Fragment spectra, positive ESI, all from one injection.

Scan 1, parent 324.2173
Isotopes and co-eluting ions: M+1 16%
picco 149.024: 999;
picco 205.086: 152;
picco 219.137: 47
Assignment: Likely Dipentyl phthalate, CCCCCOC(=O)c1ccccc1C(=O)OCCCCC or a close isomer (C18H26O4, [M+NH4]+). Class: Benzene and substituted derivatives. Estimated probability 0.83. Elutes at 3.7 min. CE 30.

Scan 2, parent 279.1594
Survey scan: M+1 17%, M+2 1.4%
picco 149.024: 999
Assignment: [M+H]+ of C16H22O4; a weak lead is Dibutyl phthalate, CCCCOC(=O)c1ccccc1C(=O)OCCCC or something close to it. Class: Benzene and substituted derivatives. Estimated probability 0.61. Elutes at 3.7 min. CE 30.
Ranked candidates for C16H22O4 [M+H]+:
Dibutyl phthalate, CCCCOC(=O)c1ccccc1C(=O)OCCCC 47%
Diisobutyl phthalate, CC(C)COC(=O)c1ccccc1C(=O)OCC(C)C 7%
Octyl hydrogen phthalate, CCCCCCCCOC(=O)c1ccccc1C(=O)O 6%
MEHP, CCCCC(CC)COC(=O)c1ccccc1C(=O)O 4%
not listed 36%

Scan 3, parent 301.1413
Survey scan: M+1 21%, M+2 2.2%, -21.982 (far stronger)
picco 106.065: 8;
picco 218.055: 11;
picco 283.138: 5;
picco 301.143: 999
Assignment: Composition C16H22NaO4+; not identified further. This ion alone may not settle the call. Elutes at 3.7 min. CE 30.

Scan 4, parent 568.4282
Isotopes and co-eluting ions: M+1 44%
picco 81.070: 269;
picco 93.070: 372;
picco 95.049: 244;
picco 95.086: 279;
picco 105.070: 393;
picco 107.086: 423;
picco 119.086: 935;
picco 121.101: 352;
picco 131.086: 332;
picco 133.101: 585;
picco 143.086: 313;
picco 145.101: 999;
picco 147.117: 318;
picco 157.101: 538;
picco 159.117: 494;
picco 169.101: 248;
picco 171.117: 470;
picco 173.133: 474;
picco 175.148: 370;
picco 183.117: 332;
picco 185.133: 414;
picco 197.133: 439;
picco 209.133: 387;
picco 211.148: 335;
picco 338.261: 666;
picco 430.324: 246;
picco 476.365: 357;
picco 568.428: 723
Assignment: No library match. Candidate ion formulas, none certain: C36H59NO2P+ (score 0.30, explains 100%). Low-mass fragments fit 173.133 C13H17+, 171.117 C13H15+, 159.117 C12H15+, 157.101 C12H13+, 145.101 C11H13+, 133.101 C10H13+, 119.086 C9H11+, 107.086 C8H11+. Elutes at 3.7 min. CE 30.

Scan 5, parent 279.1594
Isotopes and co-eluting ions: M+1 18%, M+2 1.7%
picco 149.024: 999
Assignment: [M+H]+ of C16H22O4; a weak lead is Dibutyl phthalate, CCCCOC(=O)c1ccccc1C(=O)OCCCC or something close to it. Class: Benzene and substituted derivatives. Estimated probability 0.64. Elutes at 3.8 min. CE 30.
Ranked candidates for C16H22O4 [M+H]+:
Dibutyl phthalate, CCCCOC(=O)c1ccccc1C(=O)OCCCC 48%
Diisobutyl phthalate, CC(C)COC(=O)c1ccccc1C(=O)OCC(C)C 7%
Octyl hydrogen phthalate, CCCCCCCCOC(=O)c1ccccc1C(=O)O 6%
MEHP, CCCCC(CC)COC(=O)c1ccccc1C(=O)O 4%
not listed 35%

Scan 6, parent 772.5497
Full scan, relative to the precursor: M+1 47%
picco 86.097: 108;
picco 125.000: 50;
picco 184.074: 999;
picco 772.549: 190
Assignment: Likely the lipid PC 34:3;O (C42H78NO9P, [M+H]+). Estimated probability 0.87. Elutes at 3.8 min. CE 30.

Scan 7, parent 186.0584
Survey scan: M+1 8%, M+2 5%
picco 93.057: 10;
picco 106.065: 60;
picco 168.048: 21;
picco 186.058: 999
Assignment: Ion formula probably C8H12NO2S+. The call may need more than this one scan. Estimated probability 0.81. Elutes at 3.8 min. CE 30.

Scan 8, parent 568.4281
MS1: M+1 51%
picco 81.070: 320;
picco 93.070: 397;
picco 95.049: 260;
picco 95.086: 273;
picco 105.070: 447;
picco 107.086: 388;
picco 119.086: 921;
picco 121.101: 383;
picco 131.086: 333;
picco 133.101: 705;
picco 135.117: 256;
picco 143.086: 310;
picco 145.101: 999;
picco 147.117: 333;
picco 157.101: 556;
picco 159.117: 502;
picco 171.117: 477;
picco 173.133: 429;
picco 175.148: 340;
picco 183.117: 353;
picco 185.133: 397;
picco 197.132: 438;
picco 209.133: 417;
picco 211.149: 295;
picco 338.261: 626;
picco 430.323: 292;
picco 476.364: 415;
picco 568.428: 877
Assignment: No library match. Candidate ion formulas, none certain: C36H59NO2P+ (score 0.22, explains 100%). Low-mass fragments fit 173.133 C13H17+, 171.117 C13H15+, 159.117 C12H15+, 157.101 C12H13+, 145.101 C11H13+, 133.101 C10H13+, 119.086 C9H11+, 105.070 C8H9+. Elutes at 3.8 min. CE 30.

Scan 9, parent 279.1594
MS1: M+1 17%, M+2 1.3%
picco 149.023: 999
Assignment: [M+H]+ of C16H22O4; a weak lead is Dibutyl phthalate, CCCCOC(=O)c1ccccc1C(=O)OCCCC or something close to it. Class: Benzene and substituted derivatives. Estimated probability 0.52. Elutes at 3.8 min. CE 30.
Ranked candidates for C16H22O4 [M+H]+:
Dibutyl phthalate, CCCCOC(=O)c1ccccc1C(=O)OCCCC 47%
Diisobutyl phthalate, CC(C)COC(=O)c1ccccc1C(=O)OCC(C)C 10%
Octyl hydrogen phthalate, CCCCCCCCOC(=O)c1ccccc1C(=O)O 6%
not listed 37%

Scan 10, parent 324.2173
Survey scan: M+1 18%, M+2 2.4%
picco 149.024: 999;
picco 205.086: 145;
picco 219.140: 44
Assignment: Likely Dipentyl phthalate, CCCCCOC(=O)c1ccccc1C(=O)OCCCCC or a close isomer (C18H26O4, [M+NH4]+). Class: Benzene and substituted derivatives. Estimated probability 0.83. Elutes at 3.8 min. CE 30.

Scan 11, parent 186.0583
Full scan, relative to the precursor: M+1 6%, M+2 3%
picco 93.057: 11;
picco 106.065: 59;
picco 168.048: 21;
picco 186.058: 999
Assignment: Ion formula probably C8H12NO2S+. The call may need more than this one scan. Estimated probability 0.68. Elutes at 3.8 min. CE 30.

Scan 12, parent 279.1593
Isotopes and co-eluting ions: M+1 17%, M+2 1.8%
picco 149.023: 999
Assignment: [M+H]+ of C16H22O4; a weak lead is Dibutyl phthalate, CCCCOC(=O)c1ccccc1C(=O)OCCCC or something close to it. Class: Benzene and substituted derivatives. Estimated probability 0.62. Elutes at 3.8 min. CE 30.
Ranked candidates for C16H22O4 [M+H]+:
Dibutyl phthalate, CCCCOC(=O)c1ccccc1C(=O)OCCCC 48%
Diisobutyl phthalate, CC(C)COC(=O)c1ccccc1C(=O)OCC(C)C 7%
Octyl hydrogen phthalate, CCCCCCCCOC(=O)c1ccccc1C(=O)O 5%
MEHP, CCCCC(CC)COC(=O)c1ccccc1C(=O)O 4%
not listed 36%

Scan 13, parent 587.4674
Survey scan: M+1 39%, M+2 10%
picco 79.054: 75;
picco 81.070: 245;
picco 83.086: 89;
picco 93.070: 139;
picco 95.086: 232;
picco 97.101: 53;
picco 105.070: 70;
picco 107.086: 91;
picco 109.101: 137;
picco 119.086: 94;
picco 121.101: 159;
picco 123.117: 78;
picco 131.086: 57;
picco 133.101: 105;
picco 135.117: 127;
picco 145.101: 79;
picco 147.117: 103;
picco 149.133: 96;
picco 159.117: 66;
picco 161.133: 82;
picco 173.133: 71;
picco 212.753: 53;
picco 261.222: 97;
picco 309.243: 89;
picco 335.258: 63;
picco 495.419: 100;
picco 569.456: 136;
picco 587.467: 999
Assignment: Ion formula probably C37H63O5+. Class: Glycerolipids. Estimated probability 0.88. Elutes at 3.8 min. CE 30.

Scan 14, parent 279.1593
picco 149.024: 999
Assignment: [M+H]+ of C16H22O4; a weak lead is Dibutyl phthalate, CCCCOC(=O)c1ccccc1C(=O)OCCCC or something close to it. Class: Benzene and substituted derivatives. Estimated probability 0.52. Elutes at 3.9 min. CE 30.
Ranked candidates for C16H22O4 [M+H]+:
Dibutyl phthalate, CCCCOC(=O)c1ccccc1C(=O)OCCCC 47%
Diisobutyl phthalate, CC(C)COC(=O)c1ccccc1C(=O)OCC(C)C 11%
Octyl hydrogen phthalate, CCCCCCCCOC(=O)c1ccccc1C(=O)O 6%
not listed 36%

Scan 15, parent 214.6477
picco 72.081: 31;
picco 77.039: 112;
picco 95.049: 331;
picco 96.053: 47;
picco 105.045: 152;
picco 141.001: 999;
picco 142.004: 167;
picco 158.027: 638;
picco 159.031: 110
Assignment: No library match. Formula: undetermined. The spectrum may be mixed. Elutes at 3.9 min. CE 30.

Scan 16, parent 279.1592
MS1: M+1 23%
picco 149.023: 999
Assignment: [M+H]+ of C16H22O4; a weak lead is Dibutyl phthalate, CCCCOC(=O)c1ccccc1C(=O)OCCCC or something close to it. Class: Benzene and substituted derivatives. Estimated probability 0.62. Elutes at 3.9 min. CE 30.
Ranked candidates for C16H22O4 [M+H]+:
Dibutyl phthalate, CCCCOC(=O)c1ccccc1C(=O)OCCCC 48%
Diisobutyl phthalate, CC(C)COC(=O)c1ccccc1C(=O)OCC(C)C 8%
Octyl hydrogen phthalate, CCCCCCCCOC(=O)c1ccccc1C(=O)O 6%
MEHP, CCCCC(CC)COC(=O)c1ccccc1C(=O)O 4%
not listed 34%

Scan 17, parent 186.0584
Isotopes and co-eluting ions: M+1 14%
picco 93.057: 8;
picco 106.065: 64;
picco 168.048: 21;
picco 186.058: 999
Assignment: Ion formula probably C8H12NO2S+. The call may need more than this one scan. Estimated probability 0.77. Elutes at 3.9 min. CE 30.

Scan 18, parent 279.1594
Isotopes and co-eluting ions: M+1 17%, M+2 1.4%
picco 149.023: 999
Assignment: [M+H]+ of C16H22O4; a weak lead is Dibutyl phthalate, CCCCOC(=O)c1ccccc1C(=O)OCCCC or something close to it. Class: Benzene and substituted derivatives. Estimated probability 0.62. Elutes at 4.0 min. CE 30.
Ranked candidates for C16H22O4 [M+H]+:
Dibutyl phthalate, CCCCOC(=O)c1ccccc1C(=O)OCCCC 48%
Diisobutyl phthalate, CC(C)COC(=O)c1ccccc1C(=O)OCC(C)C 7%
Octyl hydrogen phthalate, CCCCCCCCOC(=O)c1ccccc1C(=O)O 6%
MEHP, CCCCC(CC)COC(=O)c1ccccc1C(=O)O 4%
not listed 35%

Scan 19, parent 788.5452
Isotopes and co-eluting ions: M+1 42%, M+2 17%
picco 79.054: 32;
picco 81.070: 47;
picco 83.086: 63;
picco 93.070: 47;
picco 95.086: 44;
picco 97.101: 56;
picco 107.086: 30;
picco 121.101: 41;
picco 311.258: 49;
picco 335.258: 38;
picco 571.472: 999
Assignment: Ion formula probably C42H79NO10P+. Estimated probability 0.56. Elutes at 4.0 min. CE 30.

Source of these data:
Species: Arabidopsis thaliana
Acquired on: Thermo Q Exactive HF hybrid Orbitrap
Material: plant tissue
Method: lipidomics, CSH C18, positive mode
Title: Arabidopsis Nit1 knockout metabolomics
Accession: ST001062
